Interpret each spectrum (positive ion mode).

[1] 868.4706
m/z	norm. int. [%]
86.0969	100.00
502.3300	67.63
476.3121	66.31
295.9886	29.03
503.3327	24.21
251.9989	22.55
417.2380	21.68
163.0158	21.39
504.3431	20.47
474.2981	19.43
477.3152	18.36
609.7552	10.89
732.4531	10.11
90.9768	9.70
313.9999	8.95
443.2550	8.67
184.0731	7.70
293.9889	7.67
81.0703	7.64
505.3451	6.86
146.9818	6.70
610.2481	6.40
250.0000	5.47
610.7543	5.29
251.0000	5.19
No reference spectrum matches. Formula: undetermined. Small ions: 86.0969 C5H12N+, 81.0703 C6H9+. RT = 3623 s

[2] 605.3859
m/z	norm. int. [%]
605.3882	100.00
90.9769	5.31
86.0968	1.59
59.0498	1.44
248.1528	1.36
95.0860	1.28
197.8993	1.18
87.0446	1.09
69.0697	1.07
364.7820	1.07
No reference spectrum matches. Formula: undetermined. Small ions: 95.0860 C7H11+, 87.0446 C4H7O2+, 86.0968 C5H12N+, 69.0697 C5H9+. Commonly read as 86.0968 (leucine or isoleucine immonium), though other structures fit. RT = 3625 s

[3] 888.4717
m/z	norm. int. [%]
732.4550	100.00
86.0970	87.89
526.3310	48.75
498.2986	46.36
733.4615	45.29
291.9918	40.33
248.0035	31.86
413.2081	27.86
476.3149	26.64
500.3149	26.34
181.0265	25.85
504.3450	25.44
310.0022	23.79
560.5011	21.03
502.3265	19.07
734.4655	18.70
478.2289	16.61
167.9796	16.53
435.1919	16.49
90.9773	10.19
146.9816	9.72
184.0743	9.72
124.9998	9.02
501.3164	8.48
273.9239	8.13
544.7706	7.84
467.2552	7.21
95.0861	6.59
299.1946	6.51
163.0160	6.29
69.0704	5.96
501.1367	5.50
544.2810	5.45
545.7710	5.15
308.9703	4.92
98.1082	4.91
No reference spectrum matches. Formula: undetermined. Small ions: 95.0861 C7H11+, 86.0970 C5H12N+, 69.0704 C5H9+. RT = 3629 s

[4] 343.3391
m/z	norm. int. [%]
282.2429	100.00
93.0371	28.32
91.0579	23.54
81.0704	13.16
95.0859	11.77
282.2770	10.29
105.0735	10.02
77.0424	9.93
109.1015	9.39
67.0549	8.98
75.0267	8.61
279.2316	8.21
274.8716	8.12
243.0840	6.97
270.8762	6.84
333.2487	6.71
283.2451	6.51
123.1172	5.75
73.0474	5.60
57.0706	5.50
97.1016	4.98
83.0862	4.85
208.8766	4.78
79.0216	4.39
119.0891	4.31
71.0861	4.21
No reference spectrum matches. Formula: undetermined. Small ions: 123.1172 C9H15+, 109.1015 C8H13+, 95.0859 C7H11+, 81.0704 C6H9+, 67.0549 C5H7+. RT = 3630 s

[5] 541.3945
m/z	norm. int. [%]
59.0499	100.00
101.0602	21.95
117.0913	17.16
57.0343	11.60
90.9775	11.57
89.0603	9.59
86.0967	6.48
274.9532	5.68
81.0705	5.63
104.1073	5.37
Likely PPG (9), CC(O)COC(C)COC(C)COC(C)COC(C)COC(C)COC(C)COC(C)COC(C)CO (C27H56O10, [M+H]+). Likely class: Organooxygen compounds. RT = 3632 s.
Possible structures for C27H56O10 [M+H]+ (probability): 71% PPG (9), CC(O)COC(C)COC(C)COC(C)COC(C)COC(C)COC(C)COC(C)COC(C)CO; 29% other
Fragment ions: 57.0343: C3H5O+; 59.0499: C3H7O+; 81.0705: C6H9+; 89.0603: C4H9O2+; 101.0602: C5H9O2+; 117.0913: C6H13O2+

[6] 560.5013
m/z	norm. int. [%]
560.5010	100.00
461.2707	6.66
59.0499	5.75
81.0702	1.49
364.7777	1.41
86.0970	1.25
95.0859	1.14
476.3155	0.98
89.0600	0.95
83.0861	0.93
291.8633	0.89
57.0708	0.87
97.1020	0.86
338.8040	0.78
Best ion formula, uncertain: C34H67NNaO3+. RT = 3634 s.
Fragment ions: 57.0708: C4H9+; 59.0499: C3H7O+; 81.0702: C6H9+; 83.0861: C6H11+; 86.0970: C5H12N+; 95.0859: C7H11+; 97.1020: C7H13+; 560.5010: C34H67NNaO3+ precursor

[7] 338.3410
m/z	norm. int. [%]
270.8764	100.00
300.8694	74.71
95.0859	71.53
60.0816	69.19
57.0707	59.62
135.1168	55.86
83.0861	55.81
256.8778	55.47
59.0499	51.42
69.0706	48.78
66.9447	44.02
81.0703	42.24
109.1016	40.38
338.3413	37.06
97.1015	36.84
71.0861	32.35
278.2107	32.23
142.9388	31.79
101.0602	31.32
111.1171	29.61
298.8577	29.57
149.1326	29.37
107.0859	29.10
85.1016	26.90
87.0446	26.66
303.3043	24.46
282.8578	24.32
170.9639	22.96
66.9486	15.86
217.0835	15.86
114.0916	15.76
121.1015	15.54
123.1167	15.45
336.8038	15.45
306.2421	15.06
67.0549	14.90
Ion formula C22H44NO+; adduct and structure open. RT = 3636 s.
Fragment ions: 57.0707: C4H9+; 59.0499: C3H7O+; 60.0816: C3H10N+; 67.0549: C5H7+; 69.0706: C5H9+; 71.0861: C5H11+; 81.0703: C6H9+; 83.0861: C6H11+; 85.1016: C6H13+; 95.0859: C7H11+; 97.1015: C7H13+; 107.0859: C8H11+; 109.1016: C8H13+; 111.1171: C8H15+; 114.0916: C6H12NO+; 121.1015: C9H13+; 123.1167: C9H15+; 135.1168: C10H15+; 149.1326: C11H17+ (C11H27NO lost); 338.3413: C22H44NO+ precursor

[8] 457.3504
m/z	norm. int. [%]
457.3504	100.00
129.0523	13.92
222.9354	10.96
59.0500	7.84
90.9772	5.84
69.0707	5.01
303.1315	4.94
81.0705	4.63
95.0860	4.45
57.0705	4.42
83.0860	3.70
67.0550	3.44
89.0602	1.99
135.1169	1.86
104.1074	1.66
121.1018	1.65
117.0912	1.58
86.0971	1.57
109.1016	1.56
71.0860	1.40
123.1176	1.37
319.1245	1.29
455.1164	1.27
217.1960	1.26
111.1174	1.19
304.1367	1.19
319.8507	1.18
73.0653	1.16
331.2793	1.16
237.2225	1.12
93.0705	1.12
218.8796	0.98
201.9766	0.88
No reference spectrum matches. Formula: undetermined. Small ions: 135.1169 C10H15+, 123.1176 C9H15+, 121.1018 C9H13+, 117.0912 C6H13O2+, 111.1174 C8H15+, 109.1016 C8H13+, 104.1074 C5H14NO+, 95.0860 C7H11+, 93.0705 C7H9+, 89.0602 C4H9O2+, 86.0971 C5H12N+, 83.0860 C6H11+, 81.0705 C6H9+, 73.0653 C4H9O+, 71.0860 C5H11+, 57.0705 C4H9+. RT = 3637 s

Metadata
Organism or sample type: Bathymodiolus brooksi
MS platform: Q Exactive
Preparation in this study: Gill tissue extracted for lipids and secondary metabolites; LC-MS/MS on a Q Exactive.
Material: gill tissue
Title: Bathymodiolus comp
